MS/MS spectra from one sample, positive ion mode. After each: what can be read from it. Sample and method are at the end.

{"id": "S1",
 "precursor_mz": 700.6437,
 "msms": {"138.1011": 30,"162.0486": 30,"227.2025": 154,"283.2624": [999, "C18H35O2+"],"284.2650": 224,"309.2808": 252,"311.2914": [257, "C20H39O2+"],"312.3002": 39,"697.5461": 72,"698.5774": 36}}
Call: Ion formula probably C42H86NO6+. (p = 0.86). Observed at 10.1 min.

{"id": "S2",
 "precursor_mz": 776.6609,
 "msms": {"255.2318": 32,"256.2328": 12,"283.2620": [999, "C18H35O2+"],"284.2657": 171,"285.2689": 20,"311.2946": [52, "C20H39O2+"],"312.2978": 18,"643.5208": 10}}
Call: Ion formula probably C44H90NO9+. (p = 0.66). Observed at 11.4 min.
Candidates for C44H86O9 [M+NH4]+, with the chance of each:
0.45 CCCCCCCCCCCCCCCC(=O)OCCOCCOCCOCCOCCOCCOC(=O)CCCCCCCCCCCCCCC
0.55 none of these

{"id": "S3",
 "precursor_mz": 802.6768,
 "msms": {"273.2603": 14,"283.2622": [999, "C18H35O2+"],"284.2671": 197,"285.2713": 12,"309.2789": [795, "C20H37O2+"],"310.2804": 195,"311.2842": 45,"335.2932": 12,"353.3036": 11,"802.6671": [28, "precursor"]}}
Call: Likely formula C46H88O9 ([M+NH4]+, ion C46H92NO9+). (p = 0.71). Observed at 11.4 min.
Candidates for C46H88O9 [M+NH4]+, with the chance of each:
0.19 CCCCCCCCC=CCCCCCCCC(=O)OCCOCCOCCOCCOCCOCCOC(=O)CCCCCCCCCCCCCCC (in silico)
0.81 none of these

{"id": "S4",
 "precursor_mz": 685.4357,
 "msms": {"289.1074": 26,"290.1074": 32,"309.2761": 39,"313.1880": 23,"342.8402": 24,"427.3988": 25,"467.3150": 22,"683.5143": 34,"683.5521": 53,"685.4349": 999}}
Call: The ion is C42H63NaO4P+. Another ion of the same compound would help confirm this. Observed at 10.3 min.

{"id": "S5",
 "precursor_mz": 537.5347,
 "msms": {"254.2485": 14,"281.2930": [123, "C18H37N2+"],"282.2789": [999, "C18H36NO+"],"283.2828": 147,"284.2871": 12,"299.3076": 117,"300.3104": 30,"318.7880": 12,"381.7953": 11,"426.8003": 17}}
Call: [M+H]+ of C34H68N2O2; a weak lead is N-[2-(hexadecanoylamino)ethyl]hexadecanamide, CCCCCCCCCCCCCCCC(=O)NCCNC(=O)CCCCCCCCCCCCCCC or something close to it. Likely class: Fatty Acyls. (p = 0.68). Observed at 10.4 min.
Candidates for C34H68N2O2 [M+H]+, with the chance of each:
0.68 N-[2-(hexadecanoylamino)ethyl]hexadecanamide, CCCCCCCCCCCCCCCC(=O)NCCNC(=O)CCCCCCCCCCCCCCC
0.32 none of these

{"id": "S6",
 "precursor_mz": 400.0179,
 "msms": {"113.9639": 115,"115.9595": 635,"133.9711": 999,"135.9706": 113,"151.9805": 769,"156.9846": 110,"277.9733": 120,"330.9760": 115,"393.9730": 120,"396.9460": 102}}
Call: Reads as inorganic or metal-containing ion. (p = 0.80). Observed at 12.9 min.

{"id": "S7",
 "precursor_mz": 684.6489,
 "msms": {"97.0617": 86,"173.9473": 74,"281.2629": 110,"283.2605": [113, "C18H35O2+"],"309.2760": [999, "C20H37O2+"],"311.2922": [111, "C20H39O2+"],"515.0612": 69,"550.4357": 94,"615.5062": 111,"682.5432": 80}}
Call: Ion formula probably C42H86NO5+. (p = 0.70). Observed at 10.6 min.

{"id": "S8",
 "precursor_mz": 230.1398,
 "msms": {"107.0595": [216, "C6H7N2+"],"108.0629": 36,"118.9685": 42,"124.0854": [342, "C6H10N3+"],"148.0861": [157, "C8H10N3+ (C4H6N2 lost)"],"149.0835": 220,"172.0851": [98, "C10H10N3+ (C2H6N2 lost)"],"189.1130": [65, "C10H13N4+ (C2H3N lost)"],"190.1184": 32,"230.1385": [999, "precursor"]}}
Call: Ion formula probably C12H16N5+. This spectrum alone may not be enough to confirm it. (p = 0.60). Observed at 12.3 min.

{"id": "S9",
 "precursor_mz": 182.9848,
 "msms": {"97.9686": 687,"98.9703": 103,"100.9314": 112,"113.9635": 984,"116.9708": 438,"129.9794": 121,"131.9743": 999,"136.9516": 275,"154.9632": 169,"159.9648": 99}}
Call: Reads as inorganic or metal-containing ion. (p = 0.80). Observed at 12.6 min.

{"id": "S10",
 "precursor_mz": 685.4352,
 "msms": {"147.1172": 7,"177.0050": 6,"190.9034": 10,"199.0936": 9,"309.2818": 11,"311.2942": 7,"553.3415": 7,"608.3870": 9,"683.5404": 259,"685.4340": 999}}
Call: The ion is C42H63NaO4P+. Another ion of the same compound would help confirm this. Observed at 10.3 min.

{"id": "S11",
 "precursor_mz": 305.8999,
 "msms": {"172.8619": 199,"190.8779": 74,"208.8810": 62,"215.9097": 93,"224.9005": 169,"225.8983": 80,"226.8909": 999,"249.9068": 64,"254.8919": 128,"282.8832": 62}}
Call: Candidate ion formulas, none certain: C7H5BrN3O2S2+, score 0.12. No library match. Observed at 12.5 min.

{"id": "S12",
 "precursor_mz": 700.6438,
 "msms": {"151.0255": 68,"258.9232": 71,"283.2594": 242,"284.2688": 148,"309.2774": [999, "C20H37O2+"],"310.2836": 192,"311.2936": [247, "C20H39O2+"],"312.2979": 68,"577.4996": 82,"633.4893": 72}}
Call: Ion formula probably C42H86NO6+. (p = 0.57). Observed at 10.2 min.

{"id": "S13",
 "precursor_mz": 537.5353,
 "msms": {"254.2468": 11,"281.2950": [143, "C18H37N2+"],"282.2791": [999, "C18H36NO+"],"283.2825": 184,"284.2847": 16,"299.3049": [191, "C18H39N2O+"],"300.3070": 38,"537.5381": [12, "precursor"]}}
Call: [M+H]+ of C34H68N2O2; a weak lead is N-[2-(hexadecanoylamino)ethyl]hexadecanamide, CCCCCCCCCCCCCCCC(=O)NCCNC(=O)CCCCCCCCCCCCCCC or something close to it. Likely class: Fatty Acyls. (p = 0.68). Observed at 10.4 min.
Candidates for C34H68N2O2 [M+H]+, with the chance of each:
0.68 N-[2-(hexadecanoylamino)ethyl]hexadecanamide, CCCCCCCCCCCCCCCC(=O)NCCNC(=O)CCCCCCCCCCCCCCC
0.32 none of these

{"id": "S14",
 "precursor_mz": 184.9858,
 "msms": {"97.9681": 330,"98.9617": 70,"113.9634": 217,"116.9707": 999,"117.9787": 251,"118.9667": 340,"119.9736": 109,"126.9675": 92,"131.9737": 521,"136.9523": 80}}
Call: Reads as inorganic or metal-containing ion. (p = 0.80). Observed at 12.5 min.

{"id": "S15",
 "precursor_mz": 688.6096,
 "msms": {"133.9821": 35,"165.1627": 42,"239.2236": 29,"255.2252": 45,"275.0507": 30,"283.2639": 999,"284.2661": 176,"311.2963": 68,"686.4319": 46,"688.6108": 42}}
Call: Candidate ion formulas, none certain: C40H82NO7+, score 0.54. Under C40H82NO7+: fragment formulas: 311.2963 C20H39O2+, 283.2639 C18H35O2+, 165.1627 C12H21+. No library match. Observed at 11.6 min.

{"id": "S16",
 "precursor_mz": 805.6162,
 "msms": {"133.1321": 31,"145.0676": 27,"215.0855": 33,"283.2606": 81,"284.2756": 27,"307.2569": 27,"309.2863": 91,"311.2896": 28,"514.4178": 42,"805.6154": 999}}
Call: By mass alone: 133.1321 C6H17N2O+. Formula: undetermined. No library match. Observed at 10.7 min.

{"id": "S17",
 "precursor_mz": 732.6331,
 "msms": {"255.2327": [85, "C16H31O2+"],"256.2343": 17,"283.2626": [999, "C18H35O2+"],"284.2651": 199,"311.2946": [56, "C20H39O2+"],"312.3005": 22}}
Call: Ion formula probably C42H86NO8+. (p = 0.66). Observed at 11.5 min.
Candidates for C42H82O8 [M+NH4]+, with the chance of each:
0.30 CCCCCCCCCCCCCCCC(=O)OCCOCCOCCOCCOCCOC(=O)CCCCCCCCCCCCCCC
0.03 CCCCCCCCCCCCCCCCCC(=O)OCCOCCOCCOCCOCCOC(=O)CCCCCCCCCCCCC (in silico)
0.67 none of these

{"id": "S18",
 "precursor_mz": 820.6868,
 "msms": {"255.2319": 35,"256.2347": 16,"283.2633": [999, "C18H35O2+"],"284.2662": 213,"285.2687": 25,"311.2912": [71, "C20H39O2+"],"312.2955": 19,"820.6874": [30, "precursor"]}}
Call: [M+NH4]+ of C46H90O10; a weak lead is CCCCCCCCCCCCCCCC(=O)OCCOCCOCCOCCOCCOCCOCCOC(=O)CCCCCCCCCCCCCCC or something close to it. (p = 0.54). Observed at 11.3 min.
Candidates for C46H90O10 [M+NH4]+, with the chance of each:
0.54 CCCCCCCCCCCCCCCC(=O)OCCOCCOCCOCCOCCOCCOCCOC(=O)CCCCCCCCCCCCCCC
0.46 none of these

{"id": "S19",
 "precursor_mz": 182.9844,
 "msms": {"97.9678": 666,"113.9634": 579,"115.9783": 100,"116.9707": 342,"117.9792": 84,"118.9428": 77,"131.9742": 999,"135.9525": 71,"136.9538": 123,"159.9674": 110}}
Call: Reads as inorganic or metal-containing ion. (p = 0.80). Observed at 12.6 min.

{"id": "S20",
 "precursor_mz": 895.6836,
 "msms": {"283.2632": [38, "C18H35O2+"],"284.2668": 23,"309.2780": 35,"310.2818": 11,"892.7423": 5,"893.7366": 5,"895.6838": [999, "precursor"]}}
Call: Ion formula probably C50H96NaO11+. Another ion of the same compound would help confirm this. (p = 0.69). Observed at 11.2 min.

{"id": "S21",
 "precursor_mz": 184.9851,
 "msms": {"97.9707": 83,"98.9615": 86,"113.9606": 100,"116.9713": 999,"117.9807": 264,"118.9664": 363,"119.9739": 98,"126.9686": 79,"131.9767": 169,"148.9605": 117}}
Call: Reads as inorganic or metal-containing ion. (p = 0.80). Observed at 12.4 min.

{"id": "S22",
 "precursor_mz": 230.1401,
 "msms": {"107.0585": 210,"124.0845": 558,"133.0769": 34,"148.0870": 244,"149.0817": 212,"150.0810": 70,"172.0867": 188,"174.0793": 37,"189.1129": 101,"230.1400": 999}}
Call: Ion formula probably C12H16N5+. Another ion of the same compound would help confirm this. Observed at 12.3 min.

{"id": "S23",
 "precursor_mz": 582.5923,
 "msms": {"254.2504": 23,"281.2951": [270, "C18H37N2+"],"282.2791": [999, "C18H36NO+"],"283.2813": 219,"299.3046": [322, "C18H39N2O+"],"300.3076": 41,"301.2151": 17,"310.3163": 26,"537.5368": [65, "C34H69N2O2+ (C2H7N lost)"],"538.5371": 20}}
Call: [M+NH4]+ of C36H72N2O2; probably N-[2-(hexadecanoylamino)ethyl]octadecanamide, CCCCCCCCCCCCCCCCCC(=O)NCCNC(=O)CCCCCCCCCCCCCCC or a near isomer. (p = 0.71). Observed at 10.4 min.
Candidates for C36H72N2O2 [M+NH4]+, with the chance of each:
0.71 N-[2-(hexadecanoylamino)ethyl]octadecanamide, CCCCCCCCCCCCCCCCCC(=O)NCCNC(=O)CCCCCCCCCCCCCCC
0.29 none of these

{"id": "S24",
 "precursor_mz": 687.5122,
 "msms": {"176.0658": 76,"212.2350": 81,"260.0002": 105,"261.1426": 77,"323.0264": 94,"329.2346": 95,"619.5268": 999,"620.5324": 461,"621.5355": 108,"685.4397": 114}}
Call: Reads as inorganic or metal-containing ion. (p = 0.80). Observed at 12.0 min.

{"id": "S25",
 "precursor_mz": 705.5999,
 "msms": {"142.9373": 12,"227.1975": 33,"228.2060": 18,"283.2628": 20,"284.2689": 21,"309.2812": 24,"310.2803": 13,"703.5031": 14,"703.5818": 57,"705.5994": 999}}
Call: Ion formula probably C42H82NaO6+. Another ion of the same compound would help confirm this. Observed at 10.1 min.

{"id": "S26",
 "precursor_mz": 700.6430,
 "msms": {"111.1154": [56, "C8H15+"],"227.1988": [512, "C14H27O2+"],"247.2450": 51,"283.2632": [956, "C18H35O2+"],"284.2661": 125,"309.2794": [999, "C20H37O2+"],"310.2781": 164,"311.2957": [168, "C20H39O2+"],"312.3007": 54,"697.5685": 64}}
Call: Ion formula probably C42H86NO6+. This scan alone may not settle the call. (p = 0.84). Observed at 10.1 min.

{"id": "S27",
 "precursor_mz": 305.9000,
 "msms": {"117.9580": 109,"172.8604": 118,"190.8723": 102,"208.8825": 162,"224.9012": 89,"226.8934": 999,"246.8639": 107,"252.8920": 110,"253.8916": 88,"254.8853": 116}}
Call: Candidate ion formulas, none certain: C7H5BrN3O2S2+, score 0.13. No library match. Observed at 12.5 min.

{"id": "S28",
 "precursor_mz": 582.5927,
 "msms": {"281.2946": [213, "C18H37N2+"],"282.2794": [999, "C18H36NO+"],"283.2820": 166,"284.2878": 24,"299.3047": [424, "C18H39N2O+"],"300.3099": 70,"310.3109": 14,"325.2090": 13,"537.5340": [44, "C34H69N2O2+ (C2H7N lost)"],"538.5348": 26}}
Call: [M+NH4]+ of C36H72N2O2; probably N-[2-(hexadecanoylamino)ethyl]octadecanamide, CCCCCCCCCCCCCCCCCC(=O)NCCNC(=O)CCCCCCCCCCCCCCC or a near isomer. (p = 0.71). Observed at 10.4 min.
Candidates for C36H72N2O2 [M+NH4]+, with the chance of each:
0.71 N-[2-(hexadecanoylamino)ethyl]octadecanamide, CCCCCCCCCCCCCCCCCC(=O)NCCNC(=O)CCCCCCCCCCCCCCC
0.29 none of these

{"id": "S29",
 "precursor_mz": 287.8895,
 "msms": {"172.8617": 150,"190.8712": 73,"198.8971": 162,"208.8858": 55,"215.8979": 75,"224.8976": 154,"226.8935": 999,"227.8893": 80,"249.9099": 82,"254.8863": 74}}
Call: Reads as inorganic or metal-containing ion. (p = 0.80). Observed at 12.5 min.

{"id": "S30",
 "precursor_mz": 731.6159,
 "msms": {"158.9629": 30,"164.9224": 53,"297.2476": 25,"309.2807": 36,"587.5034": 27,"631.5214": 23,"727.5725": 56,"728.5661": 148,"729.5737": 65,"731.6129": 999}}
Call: Formula: undetermined. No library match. Observed at 10.2 min.

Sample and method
Organism or sample type: Actinomycetes
Data set: T ISH SEVEN STRAIN MODELLING
